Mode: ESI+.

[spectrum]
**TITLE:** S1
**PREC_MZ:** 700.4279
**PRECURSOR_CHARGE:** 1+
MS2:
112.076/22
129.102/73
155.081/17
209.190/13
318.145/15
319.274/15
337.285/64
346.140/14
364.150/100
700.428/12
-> No confident match or formula. Eluted at 452 s.

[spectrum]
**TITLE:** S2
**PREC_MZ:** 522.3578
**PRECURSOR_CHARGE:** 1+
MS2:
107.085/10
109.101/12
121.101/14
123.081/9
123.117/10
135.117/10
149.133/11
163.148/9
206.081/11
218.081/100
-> Candidate ion formulas, none certain: C33H48NO4+, score 0.74; C26H53NO7P+, score 0.24. Under C33H48NO4+: assigned ions: 218.081 C12H12NO3+, 206.081 C11H12NO3+, 163.148 C12H19+, 149.133 C11H17+, 135.117 C10H15+, 123.117 C9H15+, 123.081 C8H11O+, 121.101 C9H13+, 109.101 C8H13+, 107.085 C8H11+. Eluted at 482 s.

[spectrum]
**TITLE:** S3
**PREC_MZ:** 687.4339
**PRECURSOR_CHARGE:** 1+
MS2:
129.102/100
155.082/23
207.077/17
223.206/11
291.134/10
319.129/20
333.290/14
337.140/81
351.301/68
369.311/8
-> Low-mass fragments fit 155.082 C7H11N2O2+, 129.102 C6H13N2O+. Eluted at 470 s.

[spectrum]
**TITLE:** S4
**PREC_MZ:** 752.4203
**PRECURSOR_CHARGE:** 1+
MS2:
123.042/1 = C5H8NaO2+
123.080/2 = C8H11O+
151.084/4 = C6H12N2NaO+
356.123/3
386.132/33
387.135/3
389.277/6
722.411/3 = C37H57N5NaO8+
752.420/100 = C38H59N5NaO9+ (precursor)
-> Ion C38H59N5NaO9+, likely [M+Na]+ of C38H59N5O9; structure open. Another ion of the same compound would help confirm this. Estimated probability 0.71. Eluted at 458 s.

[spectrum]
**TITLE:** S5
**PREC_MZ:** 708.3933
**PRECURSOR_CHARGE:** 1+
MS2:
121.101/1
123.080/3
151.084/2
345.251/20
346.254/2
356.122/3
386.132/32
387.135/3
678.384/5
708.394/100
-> Mass differences fit CH2O to 678.384. Candidate ion formulas, none certain: C35H59NNaO12+, score 0.17. Eluted at 439 s.

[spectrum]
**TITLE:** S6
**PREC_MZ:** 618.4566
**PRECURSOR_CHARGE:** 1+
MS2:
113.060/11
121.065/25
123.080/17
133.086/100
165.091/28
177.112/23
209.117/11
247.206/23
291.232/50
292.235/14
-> Candidate ion formulas, none certain: C33H64NO9+, score 0.58. Under C33H64NO9+: fragment formulas: 291.232 C19H31O2+, 247.206 C17H27O+, 209.117 C12H17O3+, 165.091 C10H13O2+, 123.080 C8H11O+, 121.065 C8H9O+, 113.060 C6H9O2+. Eluted at 462 s.

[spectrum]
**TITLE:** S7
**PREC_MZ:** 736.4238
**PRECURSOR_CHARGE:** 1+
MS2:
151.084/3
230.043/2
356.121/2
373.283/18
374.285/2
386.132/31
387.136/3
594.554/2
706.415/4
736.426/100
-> Mass differences fit CH2O to 706.415. Candidate ion formulas, none certain: C37H63NNaO12+, score 0.16. Eluted at 463 s.

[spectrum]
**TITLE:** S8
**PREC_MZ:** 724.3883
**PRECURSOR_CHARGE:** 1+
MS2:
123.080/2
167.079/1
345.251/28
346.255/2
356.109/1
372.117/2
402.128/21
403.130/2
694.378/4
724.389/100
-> Mass differences fit CH2O to 694.378. Low-mass fragments fit 123.080 C8H11O+. Candidate ion formulas, none certain: C35H59NNaO13+, score 0.16. Eluted at 437 s.

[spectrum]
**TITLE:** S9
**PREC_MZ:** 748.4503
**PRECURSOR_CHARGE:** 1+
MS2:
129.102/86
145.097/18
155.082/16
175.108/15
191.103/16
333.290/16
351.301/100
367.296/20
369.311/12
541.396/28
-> Low-mass fragments fit 155.082 C7H11N2O2+, 145.097 C6H13N2O2+, 129.102 C6H13N2O+. Eluted at 429 s.

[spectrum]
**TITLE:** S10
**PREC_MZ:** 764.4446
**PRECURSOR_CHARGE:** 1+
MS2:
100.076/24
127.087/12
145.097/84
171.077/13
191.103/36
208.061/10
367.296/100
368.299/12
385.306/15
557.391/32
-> Low-mass fragments fit 171.077 C7H11N2O3+, 145.097 C6H13N2O2+, 127.087 C6H11N2O+, 100.076 C5H10NO+. Eluted at 426 s.

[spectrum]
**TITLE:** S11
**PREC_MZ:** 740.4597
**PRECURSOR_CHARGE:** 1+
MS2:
112.076/20 = C6H10NO+
129.102/74 = C6H13N2O+
155.082/15 = C7H11N2O2+
318.145/13 = C16H20N3O4+
346.140/12 = C17H20N3O5+
359.306/10 = C23H39N2O+
364.150/100 = C17H22N3O6+
365.153/7
377.316/47 = C23H41N2O2+
740.460/9 = C40H62N5O8+ (precursor)
-> Best ion formula, uncertain: C40H62N5O8+. Another ion of the same compound would help confirm this. Estimated probability 0.61. Eluted at 470 s.

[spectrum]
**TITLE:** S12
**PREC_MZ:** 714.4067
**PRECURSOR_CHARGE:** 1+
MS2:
128.071/16 = C6H10NO2+
129.102/100 = C6H13N2O+
155.082/18 = C7H11N2O2+
317.258/12 = C20H33N2O+
335.269/57 = C20H35N2O2+
352.151/8 = C16H22N3O6+
362.135/11 = C17H20N3O6+
380.145/92
381.149/9
714.408/11 = C37H56N5O9+ (precursor)
-> Ion C37H56N5O9+, likely [M+H]+ of C37H55N5O9; structure open. Likely class: Carboxylic acids and derivatives. A better scan would help confirm this. Estimated probability 0.81. Eluted at 437 s.
Possible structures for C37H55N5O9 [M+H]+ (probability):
CCCCCCCCCC(OC(=O)C(CCCCN(O)C(C)=O)NC(=O)c1coc(-c2ccccc2)n1)C(C)C(=O)NC1CCCCN(O)C1=O (in silico): 10%
something else: 90%

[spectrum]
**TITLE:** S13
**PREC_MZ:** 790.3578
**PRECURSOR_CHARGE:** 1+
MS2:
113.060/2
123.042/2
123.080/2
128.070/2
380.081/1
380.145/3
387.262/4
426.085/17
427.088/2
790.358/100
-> Low-mass fragments fit 123.080 C8H11O+. Eluted at 465 s.

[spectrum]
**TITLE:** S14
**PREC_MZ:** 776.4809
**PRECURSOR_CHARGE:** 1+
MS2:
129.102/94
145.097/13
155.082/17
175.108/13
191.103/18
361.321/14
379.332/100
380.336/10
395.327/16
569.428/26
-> Low-mass fragments fit 145.097 C6H13N2O2+. Eluted at 455 s.

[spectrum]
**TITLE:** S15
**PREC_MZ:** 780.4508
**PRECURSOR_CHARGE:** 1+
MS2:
167.079/1 = C6H12N2NaO2+
372.116/2
386.132/1
401.314/24
402.127/19
402.317/2
403.130/1
750.441/4 = C39H61N5NaO8+
751.443/1
780.452/100 = C40H63N5NaO9+ (precursor)
-> Ion C40H63N5NaO9+, likely [M+Na]+ of C40H63N5O9; structure open. Another ion of the same compound would help confirm this. Estimated probability 0.85. Eluted at 483 s.

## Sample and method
Species: Streptomyces sp.
Mass spectrometer: Q Exactive
Preparation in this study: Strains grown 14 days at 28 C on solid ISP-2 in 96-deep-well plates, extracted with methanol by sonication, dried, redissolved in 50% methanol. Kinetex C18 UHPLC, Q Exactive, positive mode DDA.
Run details: method: C18 reversed phase, positive mode DDA, Q Exactive; time: 14 days; material: culture extract; extract: methanol; medium: ISP-2 agar
Study: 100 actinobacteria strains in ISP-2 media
Keywords: Streptomyces, Natural Products, Actinobacteria
